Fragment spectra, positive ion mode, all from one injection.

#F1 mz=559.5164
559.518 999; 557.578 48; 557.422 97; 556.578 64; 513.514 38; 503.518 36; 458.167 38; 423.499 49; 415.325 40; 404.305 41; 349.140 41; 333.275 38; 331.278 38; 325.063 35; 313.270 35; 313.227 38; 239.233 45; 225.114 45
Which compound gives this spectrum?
The ion is C34H68N2NaO2+. Another ion of the same compound would help confirm this. tR 631 s.

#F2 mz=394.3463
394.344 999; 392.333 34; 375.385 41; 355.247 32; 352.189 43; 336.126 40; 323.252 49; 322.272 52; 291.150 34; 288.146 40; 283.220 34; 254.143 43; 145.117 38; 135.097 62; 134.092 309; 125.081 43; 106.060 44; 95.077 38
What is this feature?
The ion is C28H44N+. A better scan would help confirm this. tR 634 s.

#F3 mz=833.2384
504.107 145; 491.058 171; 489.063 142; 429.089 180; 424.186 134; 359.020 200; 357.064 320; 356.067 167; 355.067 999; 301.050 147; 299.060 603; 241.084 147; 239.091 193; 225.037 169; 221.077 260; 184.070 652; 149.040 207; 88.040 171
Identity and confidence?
Reads as siloxane background ion. A better scan would help confirm this. Estimated probability 0.93. tR 639 s.

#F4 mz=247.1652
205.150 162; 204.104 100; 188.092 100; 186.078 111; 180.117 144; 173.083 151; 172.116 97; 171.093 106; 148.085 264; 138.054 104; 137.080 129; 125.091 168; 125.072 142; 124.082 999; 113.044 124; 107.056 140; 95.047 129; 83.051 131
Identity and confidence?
Tentative composition C12H19N6+. A better scan would help confirm this. Much of the strong signal is not assigned to this ion. tR 643 s.

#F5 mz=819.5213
819.526 999 "C44H76NaO12+ precursor"; 817.558 127; 816.685 148; 816.643 167; 816.566 235; 760.500 216; 759.504 156; 694.457 142; 636.621 184; 455.258 127 "C22H40NaO8+"; 380.173 129; 379.171 146; 361.167 161 "C13H29O11+"; 323.110 285; 305.098 247; 277.100 152; 265.104 308; 184.069 832
Best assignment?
Tentative composition C44H76NaO12+. A better scan would help confirm this. Estimated probability 0.76. tR 646 s.

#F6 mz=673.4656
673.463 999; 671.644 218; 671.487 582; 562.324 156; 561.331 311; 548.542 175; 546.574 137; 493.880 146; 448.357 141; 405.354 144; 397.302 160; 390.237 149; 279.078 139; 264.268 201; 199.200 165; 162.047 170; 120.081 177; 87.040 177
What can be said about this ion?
Small ions: 120.081 C8H10N+. Formula: undetermined. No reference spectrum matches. tR 652 s.

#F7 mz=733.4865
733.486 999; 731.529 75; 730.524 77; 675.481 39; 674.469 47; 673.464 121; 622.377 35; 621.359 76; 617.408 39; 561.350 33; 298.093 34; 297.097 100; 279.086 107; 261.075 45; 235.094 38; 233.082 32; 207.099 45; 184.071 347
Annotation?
Neutral losses: C2H4O2 to 673.464. Formula: undetermined. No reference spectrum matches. tR 655 s.

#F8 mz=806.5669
806.563 506 "C46H81NO8P+ precursor"; 803.623 189; 789.696 158; 750.509 203 "C42H73NO8P+"; 689.646 203; 626.505 191; 625.516 245; 577.741 144; 340.210 153 "C18H30NO5+"; 334.159 172; 293.220 153; 227.138 170 "C9H24O4P+"; 188.098 170; 185.073 226; 184.072 999; 149.132 186 "C11H17+"; 146.978 266; 99.047 170
Annotation?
Tentative composition C46H81NO8P+. Class: Glycerophospholipids. Estimated probability 0.68. tR 657 s.

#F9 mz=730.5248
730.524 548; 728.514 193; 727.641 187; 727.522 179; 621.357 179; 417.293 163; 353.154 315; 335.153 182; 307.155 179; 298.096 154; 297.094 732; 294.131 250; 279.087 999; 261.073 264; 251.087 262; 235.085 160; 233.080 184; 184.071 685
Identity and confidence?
Formula candidates: C43H72NO8+ 0.29; C40H76NO8S+ 0.09. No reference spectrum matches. tR 662 s.

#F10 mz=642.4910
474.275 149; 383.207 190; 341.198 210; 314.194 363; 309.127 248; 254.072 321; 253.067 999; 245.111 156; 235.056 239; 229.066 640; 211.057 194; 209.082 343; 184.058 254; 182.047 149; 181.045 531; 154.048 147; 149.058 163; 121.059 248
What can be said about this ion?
Tentative composition C36H68NO8+. A better scan would help confirm this. tR 662 s.

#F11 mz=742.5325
604.531 85 "C38H70NO4+"; 603.532 507 "C39H71O4+"; 381.230 102; 308.146 286; 290.140 86 "C16H20NO4+"; 270.105 142; 269.099 830; 252.098 185 "C9H19NO5P+"; 251.089 999 "C13H15O5+"; 247.089 85; 233.077 134 "C6H18O7P+"; 223.093 98; 213.070 105 "C17H9+"; 208.098 90; 205.080 98; 184.068 88; 164.002 111; 120.962 114
Which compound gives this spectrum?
Tentative composition C41H77NO8P+. tR 669 s.

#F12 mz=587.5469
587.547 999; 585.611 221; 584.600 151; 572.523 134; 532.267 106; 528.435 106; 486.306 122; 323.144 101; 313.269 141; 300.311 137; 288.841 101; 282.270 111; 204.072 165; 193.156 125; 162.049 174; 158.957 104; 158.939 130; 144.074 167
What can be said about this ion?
The ion is C36H72N2NaO2+. Another ion of the same compound would help confirm this. Much of the strong signal is not assigned to this ion. tR 671 s.

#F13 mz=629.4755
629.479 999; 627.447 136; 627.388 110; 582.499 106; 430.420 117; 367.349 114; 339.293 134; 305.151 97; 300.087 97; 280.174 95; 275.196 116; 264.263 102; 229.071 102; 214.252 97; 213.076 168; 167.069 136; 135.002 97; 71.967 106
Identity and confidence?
Tentative composition C37H66NaO6+. Another ion of the same compound would help confirm this. tR 672 s.

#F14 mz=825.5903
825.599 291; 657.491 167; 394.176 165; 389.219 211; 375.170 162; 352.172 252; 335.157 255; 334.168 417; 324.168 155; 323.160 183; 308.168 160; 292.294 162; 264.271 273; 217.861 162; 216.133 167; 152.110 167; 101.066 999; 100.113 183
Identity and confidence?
Small ions: 100.113 C6H14N+. Formula: undetermined. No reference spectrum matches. tR 673 s.

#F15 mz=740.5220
682.504 81; 603.539 135; 419.233 77; 381.226 57; 309.154 59; 308.150 402 "C16H22NO5+"; 306.127 70; 290.132 67; 270.104 179; 269.101 999; 252.092 130; 251.092 727 "C13H15O5+"; 233.079 338; 205.084 172; 184.079 67; 177.086 57; 164.007 62 "C2H8NNaO4P+"; 120.966 57
What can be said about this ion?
Tentative composition C39H76NNaO8P+. Another ion of the same compound would help confirm this. Estimated probability 0.71. tR 674 s.

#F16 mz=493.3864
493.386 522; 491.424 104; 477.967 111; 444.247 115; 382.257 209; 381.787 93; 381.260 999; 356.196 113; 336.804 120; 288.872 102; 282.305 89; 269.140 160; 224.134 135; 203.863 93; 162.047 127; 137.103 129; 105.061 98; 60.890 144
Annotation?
Tentative composition C28H54NaO5+. A better scan would help confirm this. tR 682 s.

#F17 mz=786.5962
784.594 86; 783.570 135; 782.580 82; 725.516 71; 724.494 78; 723.511 106; 722.570 72 "C39H81NO8P+"; 662.463 113; 649.509 92; 577.526 87 "C34H74O4P+"; 444.007 71; 319.222 79; 186.072 71; 184.071 999; 146.976 149; 144.072 74; 125.135 68; 50.039 76
What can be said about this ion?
Tentative composition C44H85NO8P+. Estimated probability 0.74. tR 686 s.

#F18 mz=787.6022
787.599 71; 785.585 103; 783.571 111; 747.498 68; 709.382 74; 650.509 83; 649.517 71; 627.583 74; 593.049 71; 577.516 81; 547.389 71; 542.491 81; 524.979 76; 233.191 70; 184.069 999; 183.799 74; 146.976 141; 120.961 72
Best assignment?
Tentative composition C43H84N2O8P+. A better scan would help confirm this. tR 693 s.

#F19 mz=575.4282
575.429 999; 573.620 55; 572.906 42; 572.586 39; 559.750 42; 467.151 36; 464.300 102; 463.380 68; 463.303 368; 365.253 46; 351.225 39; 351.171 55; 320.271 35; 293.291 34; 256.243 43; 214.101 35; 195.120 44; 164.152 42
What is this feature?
Tentative composition C33H60NaO6+. tR 700 s.

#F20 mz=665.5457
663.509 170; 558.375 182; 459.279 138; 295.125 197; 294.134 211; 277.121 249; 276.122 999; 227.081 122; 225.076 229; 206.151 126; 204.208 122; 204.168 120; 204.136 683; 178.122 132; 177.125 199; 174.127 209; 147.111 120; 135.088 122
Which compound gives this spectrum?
Small ions: 174.127 C12H16N+, 147.111 C6H15N2O2+. Formula: undetermined. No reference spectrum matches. tR 700 s.

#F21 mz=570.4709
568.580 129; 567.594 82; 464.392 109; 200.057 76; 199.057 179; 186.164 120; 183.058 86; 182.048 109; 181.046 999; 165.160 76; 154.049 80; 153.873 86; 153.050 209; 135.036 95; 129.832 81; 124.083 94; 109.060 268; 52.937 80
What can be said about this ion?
Tentative composition C33H64NO6+. A better scan would help confirm this. Much of the strong signal is not assigned to this ion. tR 700 s.

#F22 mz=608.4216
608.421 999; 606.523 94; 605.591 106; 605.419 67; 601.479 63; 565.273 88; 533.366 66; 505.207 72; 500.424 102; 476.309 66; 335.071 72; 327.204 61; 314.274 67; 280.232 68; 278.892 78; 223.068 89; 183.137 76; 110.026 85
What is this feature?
Tentative composition C38H55N3NaO2+. Another ion of the same compound would help confirm this. tR 704 s.

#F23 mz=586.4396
586.435 342 "C38H56N3O2+ precursor"; 531.388 191 "C35H51N2O2+"; 530.373 698 "C34H48N3O2+"; 476.317 189; 475.318 586; 474.314 999 "C30H40N3O2+"; 418.338 138; 418.249 590 "C26H32N3O2+"; 362.188 173; 307.220 140; 287.157 128; 284.185 128; 258.252 138 "C14H32N3O+"; 201.170 124; 184.044 118; 177.107 126; 139.023 138; 135.111 146 "C5H15N2O2+"
Best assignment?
Tentative composition C38H56N3O2+. A better scan would help confirm this. Estimated probability 0.73. tR 704 s.

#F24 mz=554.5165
554.512 43 "C34H68NO4+ precursor"; 552.630 77; 551.639 85; 518.490 55 "C34H64NO2+"; 506.495 65 "C33H64NO2+"; 417.026 47; 282.284 178; 265.273 144; 264.267 999 "C18H34N+"; 252.266 228 "C17H34N+"; 185.128 82; 177.153 45; 111.109 54; 106.967 42; 104.007 44; 97.097 43; 95.084 48; 81.072 46
What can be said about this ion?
A weak lead: Cer 34:1;O3, C34H67NO4, [M+H]+. A better scan would help confirm this. Estimated probability 0.69. tR 710 s.

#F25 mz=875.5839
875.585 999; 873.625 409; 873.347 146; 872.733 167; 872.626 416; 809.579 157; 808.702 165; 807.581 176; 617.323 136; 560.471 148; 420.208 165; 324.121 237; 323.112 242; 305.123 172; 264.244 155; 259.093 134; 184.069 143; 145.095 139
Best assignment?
Small ions: 145.095 C6H13N2O2+. Formula: undetermined. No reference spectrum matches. tR 721 s.

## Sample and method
Study organism: Homo sapiens
Instrument: maXis
Study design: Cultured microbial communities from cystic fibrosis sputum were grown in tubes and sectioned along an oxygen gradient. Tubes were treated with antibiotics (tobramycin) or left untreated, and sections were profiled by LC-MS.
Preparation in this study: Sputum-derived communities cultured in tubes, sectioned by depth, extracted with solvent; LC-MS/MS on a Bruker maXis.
Sample: treatment: tobramycin; material: sputum culture section
Project: 3D WinCF Tubes
